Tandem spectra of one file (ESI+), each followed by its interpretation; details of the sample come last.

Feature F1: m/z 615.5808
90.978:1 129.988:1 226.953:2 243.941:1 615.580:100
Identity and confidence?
Likely inorganic or metal-containing ion. (p = 0.80). Observed at 710 s.

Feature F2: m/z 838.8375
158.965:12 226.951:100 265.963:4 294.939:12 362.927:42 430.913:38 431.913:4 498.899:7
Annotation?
Reads as salt cluster ion (C9H8O17F12P2Na7+). (p = 0.76). Observed at 712 s.

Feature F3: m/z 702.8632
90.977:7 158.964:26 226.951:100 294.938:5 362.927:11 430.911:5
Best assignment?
Reads as salt cluster ion (C7H14O21P2Na9+). (p = 0.82). Observed at 716 s.

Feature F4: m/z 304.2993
80.051:8[C5H6N+] 129.986:5 304.300:100[precursor]
Best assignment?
Cetylpyridinium, CCCCCCCCCCCCCCCC[n+]1ccccc1 or a close isomer (C21H38N, [M]+). Class: Pyridines and derivatives. (p = 0.91). Observed at 718 s.
Possible structures for C21H38N [M]+ (probability): 91% Cetylpyridinium, CCCCCCCCCCCCCCCC[n+]1ccccc1; 9% none of these

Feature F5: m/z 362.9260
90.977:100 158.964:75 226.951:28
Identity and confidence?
Likely inorganic or metal-containing ion. (p = 0.80). Observed at 729 s.

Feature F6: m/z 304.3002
80.049:14[C5H6N+] 91.054:3[C7H7+] 212.237:3[C14H30N+ (C7H8 lost)] 304.300:100[precursor]
Which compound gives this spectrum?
Tentatively Cetylpyridinium, CCCCCCCCCCCCCCCC[n+]1ccccc1 or a related isomer (C21H38N, [M]+). Class: Pyridines and derivatives. (p = 0.67). Observed at 729 s.
Possible structures for C21H38N [M]+ (probability): 67% Cetylpyridinium, CCCCCCCCCCCCCCCC[n+]1ccccc1; 33% none of these

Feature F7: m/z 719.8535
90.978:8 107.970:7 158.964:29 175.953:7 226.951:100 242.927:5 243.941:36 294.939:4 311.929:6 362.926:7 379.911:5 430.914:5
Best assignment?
Reads as salt cluster ion (C9H9NO21Na11+). (p = 0.83). Observed at 730 s.

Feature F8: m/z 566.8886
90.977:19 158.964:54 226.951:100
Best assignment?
Likely inorganic or metal-containing ion. (p = 0.80). Observed at 731 s.

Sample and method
MS platform: impact
Run type: standard
Method: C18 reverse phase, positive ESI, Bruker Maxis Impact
Extract: methanol-water (1:1)
Title: SEED Grants - - Fecal
Keywords: GNPS, SEED Grants, Metabolomics, Fecal
